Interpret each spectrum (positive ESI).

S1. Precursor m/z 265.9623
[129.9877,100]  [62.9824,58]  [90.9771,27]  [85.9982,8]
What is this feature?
Reads as inorganic or metal-containing ion. Eluted at 799 s.

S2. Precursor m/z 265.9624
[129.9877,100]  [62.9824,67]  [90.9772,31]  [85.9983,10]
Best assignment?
Reads as inorganic or metal-containing ion. Eluted at 811 s.

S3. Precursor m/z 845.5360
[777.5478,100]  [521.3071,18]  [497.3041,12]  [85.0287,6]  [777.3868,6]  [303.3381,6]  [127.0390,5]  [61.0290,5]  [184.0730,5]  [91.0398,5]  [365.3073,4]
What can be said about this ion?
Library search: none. No formula scored well. Small ions: 127.0390 C6H7O3+, 85.0287 C4H5O2+, 61.0290 C2H5O2+. Eluted at 805 s.

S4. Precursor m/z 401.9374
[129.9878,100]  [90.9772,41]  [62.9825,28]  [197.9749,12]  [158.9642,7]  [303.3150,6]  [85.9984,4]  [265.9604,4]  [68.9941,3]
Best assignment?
Reads as inorganic or metal-containing ion. Eluted at 813 s.

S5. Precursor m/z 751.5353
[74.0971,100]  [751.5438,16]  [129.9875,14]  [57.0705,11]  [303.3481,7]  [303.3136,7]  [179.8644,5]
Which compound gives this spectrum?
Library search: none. No formula scored well. Small ions: 74.0971 C4H12N+, 57.0705 C4H9+. Eluted at 822 s.

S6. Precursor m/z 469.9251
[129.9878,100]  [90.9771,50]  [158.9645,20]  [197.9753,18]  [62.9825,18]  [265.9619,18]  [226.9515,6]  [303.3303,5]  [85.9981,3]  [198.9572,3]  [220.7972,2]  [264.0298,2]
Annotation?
Reads as inorganic or metal-containing ion. Eluted at 818 s.

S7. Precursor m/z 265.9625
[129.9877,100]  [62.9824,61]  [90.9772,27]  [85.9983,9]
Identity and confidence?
Reads as inorganic or metal-containing ion. Eluted at 805 s.

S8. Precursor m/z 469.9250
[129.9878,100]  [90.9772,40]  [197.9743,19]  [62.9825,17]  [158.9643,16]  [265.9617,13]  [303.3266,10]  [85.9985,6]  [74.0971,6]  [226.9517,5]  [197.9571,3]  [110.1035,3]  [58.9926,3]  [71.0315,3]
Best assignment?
Reads as inorganic or metal-containing ion. Eluted at 805 s.

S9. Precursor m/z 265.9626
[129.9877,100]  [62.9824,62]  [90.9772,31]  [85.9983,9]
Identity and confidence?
Reads as inorganic or metal-containing ion. Eluted at 817 s.

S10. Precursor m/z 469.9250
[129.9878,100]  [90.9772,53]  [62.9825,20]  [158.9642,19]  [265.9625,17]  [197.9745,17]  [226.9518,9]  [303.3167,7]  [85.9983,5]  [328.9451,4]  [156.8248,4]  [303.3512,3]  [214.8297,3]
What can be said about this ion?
Reads as inorganic or metal-containing ion. Eluted at 812 s.

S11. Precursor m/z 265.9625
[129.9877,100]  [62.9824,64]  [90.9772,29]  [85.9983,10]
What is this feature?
Reads as inorganic or metal-containing ion. Eluted at 822 s.

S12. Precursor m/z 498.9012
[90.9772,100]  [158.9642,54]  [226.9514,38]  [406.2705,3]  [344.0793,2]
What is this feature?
Likely salt cluster ion: C7H3O10F6Na6+. Eluted at 811 s.

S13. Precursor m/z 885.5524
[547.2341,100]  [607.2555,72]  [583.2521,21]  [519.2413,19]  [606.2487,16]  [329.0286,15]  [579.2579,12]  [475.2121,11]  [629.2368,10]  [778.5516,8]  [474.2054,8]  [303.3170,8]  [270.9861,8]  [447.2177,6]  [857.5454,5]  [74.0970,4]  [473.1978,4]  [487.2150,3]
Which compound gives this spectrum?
Likely formula C55H72N4O6 ([M+H]+, ion C55H73N4O6+). Eluted at 800 s.

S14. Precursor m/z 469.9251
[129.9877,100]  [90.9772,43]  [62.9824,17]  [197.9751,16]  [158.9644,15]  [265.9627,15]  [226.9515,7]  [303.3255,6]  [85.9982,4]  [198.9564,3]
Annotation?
Reads as inorganic or metal-containing ion. Eluted at 824 s.

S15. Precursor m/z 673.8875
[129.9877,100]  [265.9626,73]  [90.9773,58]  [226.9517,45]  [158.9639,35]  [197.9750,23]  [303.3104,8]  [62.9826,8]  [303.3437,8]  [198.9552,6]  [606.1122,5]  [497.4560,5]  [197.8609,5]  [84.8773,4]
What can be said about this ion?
Reads as inorganic or metal-containing ion. Eluted at 823 s.

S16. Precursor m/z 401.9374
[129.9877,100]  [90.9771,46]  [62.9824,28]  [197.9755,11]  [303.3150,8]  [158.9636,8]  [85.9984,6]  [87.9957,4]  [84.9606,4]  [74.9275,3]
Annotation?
Reads as inorganic or metal-containing ion. Eluted at 805 s.

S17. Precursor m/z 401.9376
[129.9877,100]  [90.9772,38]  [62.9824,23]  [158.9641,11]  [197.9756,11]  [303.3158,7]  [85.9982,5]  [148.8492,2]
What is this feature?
Reads as inorganic or metal-containing ion. Eluted at 825 s.

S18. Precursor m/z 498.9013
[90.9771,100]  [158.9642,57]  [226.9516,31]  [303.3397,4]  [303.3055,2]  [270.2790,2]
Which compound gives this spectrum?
Likely salt cluster ion: C7H3O10F6Na6+. Eluted at 797 s.

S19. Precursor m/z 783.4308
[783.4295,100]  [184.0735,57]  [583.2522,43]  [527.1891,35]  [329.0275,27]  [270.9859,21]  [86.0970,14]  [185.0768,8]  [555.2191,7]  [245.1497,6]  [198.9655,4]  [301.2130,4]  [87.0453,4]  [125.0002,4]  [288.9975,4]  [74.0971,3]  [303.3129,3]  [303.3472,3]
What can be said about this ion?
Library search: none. No formula scored well. Small ions: 86.0970 C5H12N+, 74.0971 C4H12N+. Eluted at 815 s.

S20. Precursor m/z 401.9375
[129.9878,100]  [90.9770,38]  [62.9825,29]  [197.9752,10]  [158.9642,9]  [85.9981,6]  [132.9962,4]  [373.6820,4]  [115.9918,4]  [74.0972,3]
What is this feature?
Reads as inorganic or metal-containing ion. Eluted at 790 s.

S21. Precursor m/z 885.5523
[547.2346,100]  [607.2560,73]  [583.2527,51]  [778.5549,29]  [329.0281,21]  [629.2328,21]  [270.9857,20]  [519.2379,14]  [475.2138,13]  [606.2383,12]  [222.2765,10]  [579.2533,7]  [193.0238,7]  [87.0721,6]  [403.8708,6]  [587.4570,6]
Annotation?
Likely formula C55H72N4O6 ([M+H]+, ion C55H73N4O6+). Eluted at 812 s.
Annotated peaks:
- 607.2560 C35H35N4O6+
- 547.2346 C33H31N4O4+
- 519.2379 C29H33N3O6+•
Ranked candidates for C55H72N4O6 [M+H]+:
- Pheophytin-b, C=Cc1c(C)c2cc3nc(c4c5[nH]c(cc6nc(cc1[nH]2)C(C=O)=C6CC)c(C)c5C(=O)C4C(=O)OC)C(CCC(=O)OCC=C(C)CCCC(C)CCCC(C)CCCC(C)C)C3C 0.30
- C=Cc1c(C=O)c2cc3nc(c4c5[nH]c(cc6nc(cc1[nH]2)C(C)=C6CC)c(C)c5C(=O)C4C(=O)OC)C(CCC(=O)OCC=C(C)CCCC(C)CCCC(C)CCCC(C)C)C3C 0.06
- C=CC1=C(C)C2=NC1=CC1=NC(=CC3=NC4=C(C5=NC(=C2)C(C)C5CCC(=O)OCC=C(C)CCCC(C)CCCC(C)CCCC(C)C)C(O)(C(=O)OC)C(=O)C4=C3C)C(CC)=C1C 0.05
- CC=C1C2=CC3=NC4=C(C5=NC(=CC6=NC(=CC(=N2)C1C)C(C(C)=O)=C6C)C(C)C5CCC(=O)OCC=C(C)CCCC(C)CCCC(C)CCCC(C)C)C(C(=O)OC)C(=O)C4=C3C 0.05
- something else 0.54

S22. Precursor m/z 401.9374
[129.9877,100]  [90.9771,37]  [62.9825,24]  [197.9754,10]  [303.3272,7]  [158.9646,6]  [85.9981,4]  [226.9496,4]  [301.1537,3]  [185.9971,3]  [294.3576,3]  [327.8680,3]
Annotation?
Reads as inorganic or metal-containing ion. Eluted at 797 s.

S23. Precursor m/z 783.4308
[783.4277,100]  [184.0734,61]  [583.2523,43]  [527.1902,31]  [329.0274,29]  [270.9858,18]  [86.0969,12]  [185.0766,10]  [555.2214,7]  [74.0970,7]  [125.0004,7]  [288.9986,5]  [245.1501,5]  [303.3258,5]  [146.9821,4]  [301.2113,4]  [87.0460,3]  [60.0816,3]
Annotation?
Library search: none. No formula scored well. Small ions: 86.0969 C5H12N+, 74.0970 C4H12N+. Eluted at 821 s.

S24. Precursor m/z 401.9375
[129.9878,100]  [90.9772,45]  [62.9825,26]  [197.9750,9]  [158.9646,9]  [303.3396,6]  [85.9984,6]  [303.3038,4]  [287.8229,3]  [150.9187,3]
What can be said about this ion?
Reads as inorganic or metal-containing ion. Eluted at 819 s.

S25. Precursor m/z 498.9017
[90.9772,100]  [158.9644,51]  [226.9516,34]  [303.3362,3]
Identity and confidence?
Likely salt cluster ion: C7H3O10F6Na6+. Eluted at 816 s.

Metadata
Species: Desmarestia viridis
Mass spectrometer: Q Exactive HF
Preparation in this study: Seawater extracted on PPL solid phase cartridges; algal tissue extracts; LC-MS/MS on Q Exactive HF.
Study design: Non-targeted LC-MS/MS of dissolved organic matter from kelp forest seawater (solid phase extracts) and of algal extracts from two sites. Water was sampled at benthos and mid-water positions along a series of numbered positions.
Setting: kelp forest site 2
Material: algal tissue extract
Study: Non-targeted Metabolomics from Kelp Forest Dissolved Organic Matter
